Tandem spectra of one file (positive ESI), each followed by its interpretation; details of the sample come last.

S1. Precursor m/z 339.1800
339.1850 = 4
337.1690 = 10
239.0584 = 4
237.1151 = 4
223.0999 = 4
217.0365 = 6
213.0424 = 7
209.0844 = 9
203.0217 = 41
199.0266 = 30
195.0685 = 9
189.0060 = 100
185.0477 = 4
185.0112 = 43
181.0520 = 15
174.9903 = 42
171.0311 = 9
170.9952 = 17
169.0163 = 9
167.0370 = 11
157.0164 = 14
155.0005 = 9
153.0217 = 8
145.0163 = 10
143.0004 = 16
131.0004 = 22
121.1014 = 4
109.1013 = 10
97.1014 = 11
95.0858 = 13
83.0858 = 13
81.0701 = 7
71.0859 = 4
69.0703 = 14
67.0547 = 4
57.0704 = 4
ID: Likely metal adduct ion. Retention time: 494 s.

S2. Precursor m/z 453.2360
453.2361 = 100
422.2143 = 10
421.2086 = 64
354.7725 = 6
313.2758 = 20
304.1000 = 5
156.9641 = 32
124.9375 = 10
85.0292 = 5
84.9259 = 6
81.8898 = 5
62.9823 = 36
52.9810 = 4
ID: Tentative composition C24H34N2NaO5+. This ion alone may not settle the call. Retention time: 449 s.

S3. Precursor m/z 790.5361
747.4879 = 6
649.5142 = 40
341.3066 = 7 C21H41O3+
184.0738 = 48
164.0087 = 100 C2H8NNaO4P+
120.9664 = 85
111.0186 = 4
109.1013 = 6 C8H13+
105.0712 = 4
95.0859 = 8 C7H11+
93.0703 = 4 C7H9+
86.0967 = 7 C5H12N+
72.8878 = 4
71.0857 = 5 C5H11+
67.0548 = 6 C5H7+
61.0466 = 4
ID: Tentative composition C43H78NNaO8P+. Class: Glycerophospholipids. Retention time: 545 s.

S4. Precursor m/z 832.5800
649.5185 = 30
467.3182 = 8
374.7175 = 8
341.3094 = 11 C24H39N+•
311.3182 = 7
184.0739 = 60
164.9941 = 7
146.9820 = 100 C2H5NaO4P+
130.0048 = 6
121.1011 = 6 C9H13+
86.0967 = 50 C5H12N+
67.0016 = 5
ID: A weak lead: PC 38:4, C46H84NO8P, [M+Na]+. This ion alone may not settle the call. Retention time: 495 s.

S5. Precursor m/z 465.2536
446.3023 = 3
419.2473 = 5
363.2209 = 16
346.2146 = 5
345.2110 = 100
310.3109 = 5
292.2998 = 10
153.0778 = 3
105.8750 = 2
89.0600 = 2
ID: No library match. Ranked ion formulas (unconfirmed): C23H37N4O4S+ (71% of fragment height). Retention time: 453 s.

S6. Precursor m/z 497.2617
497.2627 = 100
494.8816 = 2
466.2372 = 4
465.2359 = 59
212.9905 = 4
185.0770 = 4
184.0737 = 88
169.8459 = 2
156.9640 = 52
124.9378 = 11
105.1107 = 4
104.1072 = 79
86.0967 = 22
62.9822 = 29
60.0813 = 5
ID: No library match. No formula scored well. Losses from the precursor: CH4O to 465.2359. Low-mass fragments fit 104.1072 C5H14NO+, 86.0967 C5H12N+, 60.0813 C3H10N+. Commonly read as 104.1072 (choline), though other structures fit. Retention time: 493 s.

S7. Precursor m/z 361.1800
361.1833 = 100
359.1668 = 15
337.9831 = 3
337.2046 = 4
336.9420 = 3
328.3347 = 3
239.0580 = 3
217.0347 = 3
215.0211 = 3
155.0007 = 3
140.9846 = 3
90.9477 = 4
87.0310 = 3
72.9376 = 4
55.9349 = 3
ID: Probably not a sample metabolite as such: iron adduct ion, FeC18H31N3O+. This scan alone may not settle the call. Retention time: 483 s.

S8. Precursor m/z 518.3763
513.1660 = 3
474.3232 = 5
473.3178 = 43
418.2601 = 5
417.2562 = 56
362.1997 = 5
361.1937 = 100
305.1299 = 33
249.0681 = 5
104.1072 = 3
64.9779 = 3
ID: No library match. Ranked ion formulas (unconfirmed): C31H53NO3P+ (82% of fragment height). Losses from the precursor: C2H7N to 473.3178. Retention time: 536 s.

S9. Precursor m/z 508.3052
492.3406 = 6
407.7963 = 6
184.0729 = 7 C5H15NO4P+
155.0111 = 27 C3H8O5P+
108.9620 = 5
104.1074 = 10 C5H14NO+
93.9356 = 5
88.0396 = 100 C3H6NO2+
86.0965 = 7 C5H12N+
73.1001 = 6
ID: Tentative composition C24H47NO8P+. Class: Glycerophospholipids. Retention time: 469 s.

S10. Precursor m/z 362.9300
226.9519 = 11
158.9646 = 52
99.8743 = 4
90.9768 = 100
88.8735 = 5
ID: Probably not a sample metabolite as such: salt cluster ion, C2H9O10SNa6+. Retention time: 534 s.

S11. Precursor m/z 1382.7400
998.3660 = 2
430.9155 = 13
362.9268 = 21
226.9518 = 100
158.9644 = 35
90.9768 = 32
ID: Probably not a sample metabolite as such: salt cluster ion, C20O20F30Na11+. Retention time: 708 s.

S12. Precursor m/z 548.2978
479.2505 = 7
461.2644 = 28 C21H43NaO7P+ (loss of C3H5NO2)
443.2544 = 9 C21H41NaO6P+
439.2246 = 7
403.0433 = 8
341.3062 = 24 C21H41O3+
207.9982 = 14 C3H8NNaO6P+
184.0737 = 100
104.1073 = 78 C5H14NO+
86.0964 = 12 C5H12N+
74.9958 = 5
65.9715 = 5
60.9612 = 5
ID: Tentative composition C24H48NNaO9P+. Class: Glycerophospholipids. This scan alone may not settle the call. Retention time: 469 s.

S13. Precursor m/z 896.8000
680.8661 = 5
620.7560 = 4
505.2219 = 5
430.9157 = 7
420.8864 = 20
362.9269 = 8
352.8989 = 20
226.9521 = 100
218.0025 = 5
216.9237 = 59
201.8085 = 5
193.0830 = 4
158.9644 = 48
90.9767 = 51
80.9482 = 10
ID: Probably not a sample metabolite as such: salt cluster ion, C12H12O24ClNa14+. Retention time: 707 s.

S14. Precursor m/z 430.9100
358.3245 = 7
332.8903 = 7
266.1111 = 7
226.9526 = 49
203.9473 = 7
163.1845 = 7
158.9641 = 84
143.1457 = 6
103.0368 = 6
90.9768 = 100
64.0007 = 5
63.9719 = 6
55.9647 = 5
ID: Likely inorganic or metal-containing ion. Retention time: 572 s.

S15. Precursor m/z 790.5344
649.5186 = 9
366.0987 = 6
357.8898 = 7
297.0573 = 5
281.9164 = 6
254.9721 = 5
185.0777 = 21
184.0737 = 100
164.0092 = 12 C2H8NNaO4P+
120.9663 = 21
86.0967 = 9 C5H12N+
ID: Tentative composition C43H78NNaO8P+. Retention time: 515 s.

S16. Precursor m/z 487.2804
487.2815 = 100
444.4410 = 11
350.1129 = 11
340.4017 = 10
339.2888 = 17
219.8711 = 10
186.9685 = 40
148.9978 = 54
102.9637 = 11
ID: Tentative composition C23H45NaO7P+. This scan alone may not settle the call. Retention time: 450 s.

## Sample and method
Species: Mus musculus
MS platform: Q Exactive
This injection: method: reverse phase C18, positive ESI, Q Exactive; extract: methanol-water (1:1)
Dataset: ABX 3D Mouse Plates 1-16
MassIVE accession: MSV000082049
